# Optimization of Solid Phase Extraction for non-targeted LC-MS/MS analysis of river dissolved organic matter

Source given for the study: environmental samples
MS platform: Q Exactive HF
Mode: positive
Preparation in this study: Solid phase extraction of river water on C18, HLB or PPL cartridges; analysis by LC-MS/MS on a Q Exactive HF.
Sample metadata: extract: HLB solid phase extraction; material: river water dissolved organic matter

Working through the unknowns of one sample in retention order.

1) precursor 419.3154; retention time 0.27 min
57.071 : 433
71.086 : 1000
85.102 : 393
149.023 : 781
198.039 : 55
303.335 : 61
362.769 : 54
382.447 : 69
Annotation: By mass alone: 149.023 C8H5O3+, 85.102 C6H13+, 71.086 C5H11+. Often a marker: 149.023 (phthalate); isomers are possible.

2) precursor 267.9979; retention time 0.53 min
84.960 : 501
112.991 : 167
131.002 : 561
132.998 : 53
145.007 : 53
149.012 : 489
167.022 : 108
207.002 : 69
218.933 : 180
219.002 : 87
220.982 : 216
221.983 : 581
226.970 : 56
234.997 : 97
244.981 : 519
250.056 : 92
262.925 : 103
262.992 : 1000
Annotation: Probably not a sample metabolite as such: calcium adduct ion, CaC6H9N2O6Na+. Confidence 0.61.

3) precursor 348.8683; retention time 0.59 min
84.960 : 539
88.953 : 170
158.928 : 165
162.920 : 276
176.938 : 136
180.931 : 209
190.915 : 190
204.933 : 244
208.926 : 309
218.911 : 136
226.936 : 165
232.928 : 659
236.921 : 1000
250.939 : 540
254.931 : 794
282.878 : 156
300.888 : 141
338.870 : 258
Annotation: Likely inorganic or metal-containing ion. Confidence 0.80.

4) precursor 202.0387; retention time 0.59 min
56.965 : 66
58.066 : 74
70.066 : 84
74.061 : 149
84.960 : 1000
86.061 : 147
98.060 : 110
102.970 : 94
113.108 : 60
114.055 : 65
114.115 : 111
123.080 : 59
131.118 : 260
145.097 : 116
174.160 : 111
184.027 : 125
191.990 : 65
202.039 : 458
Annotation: Precursor loses H2O to 184.027. By mass alone: 114.055 C5H8NO2+, 98.060 C5H8NO+, 70.066 C4H8N+.

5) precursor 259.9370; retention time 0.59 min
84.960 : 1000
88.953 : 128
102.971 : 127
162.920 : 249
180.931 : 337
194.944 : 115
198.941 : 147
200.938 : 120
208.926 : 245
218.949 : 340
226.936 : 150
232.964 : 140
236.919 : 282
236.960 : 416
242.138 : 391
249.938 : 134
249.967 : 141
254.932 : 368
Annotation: Likely inorganic or metal-containing ion. Confidence 0.80.

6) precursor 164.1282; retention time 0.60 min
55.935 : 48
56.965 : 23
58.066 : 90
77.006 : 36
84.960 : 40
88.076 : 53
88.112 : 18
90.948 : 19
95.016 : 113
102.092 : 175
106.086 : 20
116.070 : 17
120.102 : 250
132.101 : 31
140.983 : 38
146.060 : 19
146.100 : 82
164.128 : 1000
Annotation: Ion formula probably C7H18NO3+. This spectrum alone may not be enough to confirm it. Confidence 0.84.
Candidates for C7H18NO3 [M]+, with the chance of each: tris(2-hydroxyethyl)-methylazanium, C[N+](CCO)(CCO)CCO, p=0.53; other, p=0.47
Peak formulas, by exact mass: 164.128: C7H18NO3+ (precursor); 132.101: C6H14NO2+ loss of CH4O; 120.102: C5H14NO2+ loss of C2H4O; 116.070: C5H10NO2+ loss of C2H8O; 106.086: C4H12NO2+ loss of C3H6O; 102.092: C5H12NO+ loss of C2H6O2; 88.112: C5H14N+ loss of C2H4O3; 88.076: C4H10NO+ loss of C3H8O2; 58.066: C3H8N+

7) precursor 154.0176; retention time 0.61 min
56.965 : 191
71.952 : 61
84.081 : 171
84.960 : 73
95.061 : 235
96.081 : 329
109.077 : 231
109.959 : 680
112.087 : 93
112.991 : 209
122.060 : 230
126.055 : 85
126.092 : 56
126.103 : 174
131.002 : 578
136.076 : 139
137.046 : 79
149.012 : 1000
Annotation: Not annotated.

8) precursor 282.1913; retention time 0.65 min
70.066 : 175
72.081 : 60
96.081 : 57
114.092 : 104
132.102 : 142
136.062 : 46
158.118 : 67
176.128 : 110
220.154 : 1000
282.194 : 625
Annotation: By mass alone: 132.102 C6H14NO2+. Candidate ion formulas, none certain: C12H28NO6+ (63% of fragment height).

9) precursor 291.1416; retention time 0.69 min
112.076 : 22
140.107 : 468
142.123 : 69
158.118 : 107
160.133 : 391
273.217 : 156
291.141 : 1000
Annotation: Composition C11H24NaO7+; not identified further. Another ion of the same compound would help confirm this. Much of the strong signal is not assigned to this ion.

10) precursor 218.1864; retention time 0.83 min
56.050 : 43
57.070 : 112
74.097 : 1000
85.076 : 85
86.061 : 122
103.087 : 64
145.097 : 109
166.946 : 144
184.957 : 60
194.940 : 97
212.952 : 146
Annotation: By mass alone: 145.097 C6H13N2O2+, 103.087 C4H11N2O+, 85.076 C4H9N2+, 74.097 C4H12N+. Candidate ion formulas, none certain: C10H24N3O2+ (41% of fragment height).

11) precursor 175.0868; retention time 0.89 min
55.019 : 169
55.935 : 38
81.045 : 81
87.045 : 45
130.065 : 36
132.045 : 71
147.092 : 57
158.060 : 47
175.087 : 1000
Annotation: Ion C10H11N2O+, likely [M+H]+ of C10H10N2O; structure open. Confidence 0.74.
Peak formulas, by exact mass: 175.087: C10H11N2O+ (precursor); 158.060: C10H8NO+ loss of NH3; 147.092: C9H11N2+ loss of CO; 132.045: C8H6NO+ loss of C2H5N; 130.065: C9H8N+ loss of CH3NO; 81.045: C4H5N2+ loss of C6H6O; 55.019: C3H3O+

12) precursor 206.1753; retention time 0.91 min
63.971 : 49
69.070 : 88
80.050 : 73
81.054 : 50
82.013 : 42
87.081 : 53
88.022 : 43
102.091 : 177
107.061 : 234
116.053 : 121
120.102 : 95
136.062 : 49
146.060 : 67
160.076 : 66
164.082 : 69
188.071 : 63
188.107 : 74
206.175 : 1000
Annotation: Composition C10H24NO3+; not identified further. A better scan would help confirm this.

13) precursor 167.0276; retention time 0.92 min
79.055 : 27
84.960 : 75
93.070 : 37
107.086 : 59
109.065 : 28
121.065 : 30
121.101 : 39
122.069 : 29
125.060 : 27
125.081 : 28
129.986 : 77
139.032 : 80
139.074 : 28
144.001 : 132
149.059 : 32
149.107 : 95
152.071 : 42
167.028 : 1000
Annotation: Precursor loses CO to 139.032. By mass alone: 79.055 C6H7+.

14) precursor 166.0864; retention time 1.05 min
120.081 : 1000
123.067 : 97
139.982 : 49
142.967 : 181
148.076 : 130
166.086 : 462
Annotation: [M+H]+ of C9H11NO2, probably Phenylalanine, NC(Cc1ccccc1)C(=O)O. Confidence 0.73.
Candidates for C9H11NO2 [M+H]+, with the chance of each: Phenylalanine, NC(Cc1ccccc1)C(=O)O, p=0.73; other, p=0.27
Peak formulas, by exact mass: 166.086: C9H12NO2+ (precursor); 148.076: C9H10NO+ loss of H2O; 120.081: C8H10N+ phenylalanine immonium

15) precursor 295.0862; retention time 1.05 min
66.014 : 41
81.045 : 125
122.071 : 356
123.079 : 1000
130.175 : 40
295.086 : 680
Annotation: Ion C12H15N4O3S+, likely [M+H]+ of C12H14N4O3S; structure open. Confidence 0.73.
Candidates for C12H14N4O3S [M+H]+, with the chance of each: Cc1ncc(Cn2c(C)c(CC(=O)O)sc2=O)c(N)n1 (in silico), p=0.14; Cc1ncc(C[n+]2csc(C(O)C(=O)[O-])c2C)c(N)n1 (in silico), p=0.03; other, p=0.83
Peak formulas, by exact mass: 295.086: C12H15N4O3S+ (precursor); 123.079: C6H9N3+•; 122.071: C6H8N3+; 81.045: C4H5N2+
